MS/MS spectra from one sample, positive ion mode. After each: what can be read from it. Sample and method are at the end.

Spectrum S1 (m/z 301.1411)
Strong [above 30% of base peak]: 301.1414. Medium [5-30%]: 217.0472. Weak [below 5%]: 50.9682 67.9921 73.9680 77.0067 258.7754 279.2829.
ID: Ion formula C16H22NaO4+; adduct and structure open. This ion alone may not settle the call. Elutes at 24.2 min.

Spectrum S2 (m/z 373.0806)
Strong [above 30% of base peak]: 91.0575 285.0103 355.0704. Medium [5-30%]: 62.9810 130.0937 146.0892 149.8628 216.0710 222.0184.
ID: Likely siloxane background ion. Elutes at 24.3 min.

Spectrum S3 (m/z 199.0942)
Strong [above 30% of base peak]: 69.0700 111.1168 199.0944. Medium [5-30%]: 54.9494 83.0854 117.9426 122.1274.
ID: Ion formula probably C8H16NaO4+. Elutes at 24.3 min.
Assigned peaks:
- 199.0944 C8H16NaO4+ precursor
- 83.0854 C6H11+
- 69.0700 C5H9+

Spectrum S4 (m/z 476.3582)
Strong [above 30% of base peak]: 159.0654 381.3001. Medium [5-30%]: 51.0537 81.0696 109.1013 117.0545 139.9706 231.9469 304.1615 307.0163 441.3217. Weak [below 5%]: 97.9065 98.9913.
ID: Ion formula probably C25H50NO7+. Elutes at 24.4 min.
Assigned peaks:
- 441.3217 C25H45O6+ (H2O + NH3 lost)
- 381.3001 C23H41O4+ (C2H9NO3 lost)
- 159.0654 C7H11O4+
- 117.0545 C5H9O3+
- 109.1013 C8H13+
- 81.0696 C6H9+

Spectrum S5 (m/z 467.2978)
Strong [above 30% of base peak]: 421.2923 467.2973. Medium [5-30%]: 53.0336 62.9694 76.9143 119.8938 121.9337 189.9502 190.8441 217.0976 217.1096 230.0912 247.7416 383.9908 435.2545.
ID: Ion formula probably C24H44NaO7+. This scan alone may not settle the call. Elutes at 24.4 min.
Assigned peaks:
- 467.2973 C24H44NaO7+ precursor
- 421.2923 C23H42NaO5+ (CH2O2 lost)

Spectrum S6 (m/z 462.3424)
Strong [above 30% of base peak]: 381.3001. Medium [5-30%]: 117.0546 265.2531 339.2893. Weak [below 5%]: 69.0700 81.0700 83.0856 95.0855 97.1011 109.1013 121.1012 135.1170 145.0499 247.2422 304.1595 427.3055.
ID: C24H48NO7+; most likely C24H44O7 as [M+NH4]+. No structure assigned. Elutes at 24.5 min.
Assigned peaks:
- 427.3055 C24H43O6+ (H2O + NH3 lost)
- 381.3001 C23H41O4+ (CH7NO3 lost)
- 339.2893 C21H39O3+
- 265.2531 C18H33O+
- 117.0546 C5H9O3+
- 97.1011 C7H13+
- 81.0700 C6H9+

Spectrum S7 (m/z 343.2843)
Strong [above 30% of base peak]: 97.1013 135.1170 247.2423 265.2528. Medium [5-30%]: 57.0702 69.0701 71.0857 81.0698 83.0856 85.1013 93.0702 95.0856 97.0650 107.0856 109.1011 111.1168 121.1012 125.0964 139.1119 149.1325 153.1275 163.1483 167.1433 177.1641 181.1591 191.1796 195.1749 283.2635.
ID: [M+H]+ of C20H38O4; a weak lead is 9-acetyloxyoctadecanoic acid, CCCCCCCCCC(CCCCCCCC(=O)O)OC(C)=O or something close to it. Likely class: Fatty Acyls. Elutes at 24.5 min.
Assigned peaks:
- 283.2635 C18H35O2+ (C2H4O2 lost)
- 265.2528 C18H33O+ (C2H6O3 lost)
- 247.2423 C18H31+ (C2H8O4 lost)
- 195.1749 C13H23O+
- 181.1591 C12H21O+
- 177.1641 C13H21+
- 167.1433 C11H19O+
- 163.1483 C12H19+
- 153.1275 C10H17O+
- 149.1325 C11H17+
- 139.1119 C9H15O+
- 135.1170 C10H15+
- 125.0964 C8H13O+
- 121.1012 C9H13+
- 111.1168 C8H15+
- 109.1011 C8H13+
- 107.0856 C8H11+
- 97.1013 C7H13+
- 97.0650 C6H9O+
- 95.0856 C7H11+
- 93.0702 C7H9+
- 85.1013 C6H13+
- 83.0856 C6H11+
- 81.0698 C6H9+
- 71.0857 C5H11+
- 69.0701 C5H9+
- 57.0702 C4H9+
Possible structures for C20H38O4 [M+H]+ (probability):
- 9-acetyloxyoctadecanoic acid, CCCCCCCCCC(CCCCCCCC(=O)O)OC(C)=O 9%
- 12-acetyloxyoctadecanoic acid, CCCCCCC(CCCCCCCCCCC(=O)O)OC(C)=O 7%
- 8-acetyloxyoctadecanoic acid, CCCCCCCCCCC(CCCCCCC(=O)O)OC(C)=O 5%
- 10-acetyloxyoctadecanoic acid, CCCCCCCCC(CCCCCCCCC(=O)O)OC(C)=O 3%
- none of these 76%

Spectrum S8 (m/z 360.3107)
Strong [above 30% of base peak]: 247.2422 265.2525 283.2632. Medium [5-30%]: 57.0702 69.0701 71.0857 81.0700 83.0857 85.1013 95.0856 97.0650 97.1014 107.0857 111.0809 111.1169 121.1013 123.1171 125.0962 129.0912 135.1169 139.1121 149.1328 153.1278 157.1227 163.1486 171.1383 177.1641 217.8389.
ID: [M+NH4]+ of C20H38O4; a weak lead is 12-acetyloxyoctadecanoic acid, CCCCCCC(CCCCCCCCCCC(=O)O)OC(C)=O or something close to it. Likely class: Fatty Acyls. Elutes at 24.5 min.
Assigned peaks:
- 283.2632 C18H35O2+ (C2H7NO2 lost)
- 265.2525 C18H33O+ (C2H9NO3 lost)
- 247.2422 C18H31+
- 177.1641 C13H21+
- 171.1383 C10H19O2+
- 163.1486 C12H19+
- 157.1227 C9H17O2+
- 153.1278 C10H17O+
- 149.1328 C11H17+
- 139.1121 C9H15O+
- 135.1169 C10H15+
- 129.0912 C7H13O2+
- 125.0962 C8H13O+
- 123.1171 C9H15+
- 121.1013 C9H13+
- 111.1169 C8H15+
- 111.0809 C7H11O+
- 107.0857 C8H11+
- 97.1014 C7H13+
- 97.0650 C6H9O+
- 95.0856 C7H11+
- 85.1013 C6H13+
- 83.0857 C6H11+
- 81.0700 C6H9+
- 71.0857 C5H11+
- 69.0701 C5H9+
- 57.0702 C4H9+

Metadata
Run details: method: laboratory 24; run type: pooled QC
Project: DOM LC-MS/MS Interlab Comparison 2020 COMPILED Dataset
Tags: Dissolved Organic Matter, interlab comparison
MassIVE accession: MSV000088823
